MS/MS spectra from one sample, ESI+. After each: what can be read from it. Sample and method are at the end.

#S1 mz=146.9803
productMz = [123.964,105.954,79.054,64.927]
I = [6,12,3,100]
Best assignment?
Reads as inorganic or metal-containing ion. A better scan would help confirm this. Eluted at 920 s.

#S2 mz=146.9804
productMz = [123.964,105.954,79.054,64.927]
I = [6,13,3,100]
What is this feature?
Reads as inorganic or metal-containing ion. A better scan would help confirm this. Eluted at 930 s.

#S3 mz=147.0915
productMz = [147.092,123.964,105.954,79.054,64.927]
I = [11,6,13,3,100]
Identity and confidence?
Tentative composition C9H11N2+. This spectrum alone may not be enough to confirm it. Some main peaks are unassigned, so the spectrum may be mixed. Eluted at 931 s.

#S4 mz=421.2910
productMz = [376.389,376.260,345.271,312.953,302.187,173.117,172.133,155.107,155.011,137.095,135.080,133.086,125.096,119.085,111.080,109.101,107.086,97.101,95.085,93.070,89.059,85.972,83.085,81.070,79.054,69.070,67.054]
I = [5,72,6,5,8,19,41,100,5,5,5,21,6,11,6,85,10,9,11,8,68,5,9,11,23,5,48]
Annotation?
By mass alone: 173.117 C9H17O3+, 172.133 C9H18NO2+, 155.107 C9H15O2+, 135.080 C9H11O+, 133.086 C6H13O3+, 125.096 C8H13O+, 119.085 C9H11+, 111.080 C7H11O+, 109.101 C8H13+, 107.086 C8H11+, 97.101 C7H13+, 95.085 C7H11+, 93.070 C7H9+, 89.059 C4H9O2+, 83.085 C6H11+, 81.070 C6H9+, 79.054 C6H7+, 69.070 C5H9+, 67.054 C5H7+. Formula: undetermined. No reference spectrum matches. Eluted at 919 s.

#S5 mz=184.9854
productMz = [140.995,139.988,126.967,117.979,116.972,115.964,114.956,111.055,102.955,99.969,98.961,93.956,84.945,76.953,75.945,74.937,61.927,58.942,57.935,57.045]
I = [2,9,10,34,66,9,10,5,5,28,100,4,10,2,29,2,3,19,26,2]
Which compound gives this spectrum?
Reads as inorganic or metal-containing ion. Eluted at 921 s.

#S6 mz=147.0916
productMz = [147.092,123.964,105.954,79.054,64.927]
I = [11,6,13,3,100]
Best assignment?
Tentative composition C9H11N2+. This spectrum alone may not be enough to confirm it. Some main peaks are unassigned, so the spectrum may be mixed. Eluted at 923 s.

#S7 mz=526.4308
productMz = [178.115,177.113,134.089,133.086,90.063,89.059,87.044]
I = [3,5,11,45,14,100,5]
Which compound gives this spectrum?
Ion C27H60NO8+, likely [M+NH4]+ of C27H56O8; structure open. Eluted at 927 s.
Possible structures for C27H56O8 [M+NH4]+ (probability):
CCCCCCCCCCCCCOCCOCCOCCOCCOCCOCCOCCO 18%
CCCCCCCCCCCC(C)OCCOCCOCCOCCOCCOCCOCCO (in silico) 6%
other 76%
Annotated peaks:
87.044: C4H7O2+

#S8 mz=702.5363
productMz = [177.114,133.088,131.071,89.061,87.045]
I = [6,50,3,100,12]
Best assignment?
Tentative composition C35H76NO12+. Eluted at 929 s.

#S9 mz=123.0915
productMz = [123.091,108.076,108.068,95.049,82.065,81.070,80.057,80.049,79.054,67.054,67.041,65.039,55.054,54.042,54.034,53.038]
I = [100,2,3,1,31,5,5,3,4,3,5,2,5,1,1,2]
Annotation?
Ranked ion formulas (unconfirmed): C7H11N2+ 0.87. If right, neutral C7H10N2, [M+H]+. Under C7H11N2+: main product ions: 82.065 C5H8N+, 81.070 C6H9+, 80.049 C5H6N+, 79.054 C6H7+, 67.054 C5H7+, 65.039 C5H5+, 55.054 C4H7+, 53.038 C4H5+. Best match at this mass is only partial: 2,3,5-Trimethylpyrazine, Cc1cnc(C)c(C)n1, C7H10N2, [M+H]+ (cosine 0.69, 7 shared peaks). Eluted at 924 s.

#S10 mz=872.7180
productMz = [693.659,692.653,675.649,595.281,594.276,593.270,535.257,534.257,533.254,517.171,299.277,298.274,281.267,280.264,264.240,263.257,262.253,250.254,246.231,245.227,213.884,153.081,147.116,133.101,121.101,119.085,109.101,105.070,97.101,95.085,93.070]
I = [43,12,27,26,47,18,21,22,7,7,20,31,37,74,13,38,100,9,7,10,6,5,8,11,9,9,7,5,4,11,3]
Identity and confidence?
Likely the lipid HexCer 44:1;O4 (C50H97NO10, [M+H]+). Eluted at 926 s.

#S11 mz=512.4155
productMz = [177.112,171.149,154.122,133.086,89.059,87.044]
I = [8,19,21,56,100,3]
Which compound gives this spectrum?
Tentative composition C26H58NO8+. Eluted at 926 s.
Annotated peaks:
177.112: C8H17O4+
154.122: C9H16NO+
133.086: C6H13O3+
89.059: C4H9O2+

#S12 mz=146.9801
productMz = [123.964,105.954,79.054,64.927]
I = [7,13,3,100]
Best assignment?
Reads as inorganic or metal-containing ion. A better scan would help confirm this. Eluted at 927 s.

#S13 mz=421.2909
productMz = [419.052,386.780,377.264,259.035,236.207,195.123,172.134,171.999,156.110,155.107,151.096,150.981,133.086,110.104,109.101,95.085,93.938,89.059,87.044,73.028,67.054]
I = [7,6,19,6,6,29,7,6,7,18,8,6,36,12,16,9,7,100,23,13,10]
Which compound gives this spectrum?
Ranked ion formulas (unconfirmed): C20H41N2O7+ 0.50. Under C20H41N2O7+: fragments: 377.264 C18H37N2O6+, 195.123 C8H19O5+, 155.107 C9H15O2+, 151.096 C6H15O4+, 133.086 C6H13O3+, 109.101 C8H13+, 95.085 C7H11+, 89.059 C4H9O2+, 87.044 C4H7O2+, 73.028 C3H5O2+, 67.054 C5H7+. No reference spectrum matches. Eluted at 925 s.

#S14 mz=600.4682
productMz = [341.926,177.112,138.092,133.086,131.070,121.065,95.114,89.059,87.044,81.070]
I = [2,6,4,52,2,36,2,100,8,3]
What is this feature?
[M+NH4]+ of C30H62O10; probably Polidocanol, CCCCCCCCCCCCOCCOCCOCCOCCOCCOCCOCCOCCOCCO or a near isomer. Eluted at 920 s.
Possible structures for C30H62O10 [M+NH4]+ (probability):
Polidocanol, CCCCCCCCCCCCOCCOCCOCCOCCOCCOCCOCCOCCOCCO 70%
other 30%
Annotated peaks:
177.112: C8H17O4+
133.086: C6H13O3+
121.065: C8H9O+
89.059: C4H9O2+
87.044: C4H7O2+

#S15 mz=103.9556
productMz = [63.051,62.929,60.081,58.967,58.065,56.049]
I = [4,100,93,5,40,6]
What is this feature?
Formula: undetermined. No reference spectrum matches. Eluted at 930 s.

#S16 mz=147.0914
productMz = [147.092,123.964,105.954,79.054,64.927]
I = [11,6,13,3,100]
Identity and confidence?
Tentative composition C9H11N2+. This spectrum alone may not be enough to confirm it. Some main peaks are unassigned, so the spectrum may be mixed. Eluted at 927 s.

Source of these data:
Organism: Piper
MS platform: Orbitrap ID-X
Preparation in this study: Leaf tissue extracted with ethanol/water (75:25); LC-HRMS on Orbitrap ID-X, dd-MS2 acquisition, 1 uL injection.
Extract: ethanol/water 75:25
Method: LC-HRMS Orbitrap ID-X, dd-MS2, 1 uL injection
Material: leaf
Dataset: Piper Plants LC-HRMS Screening
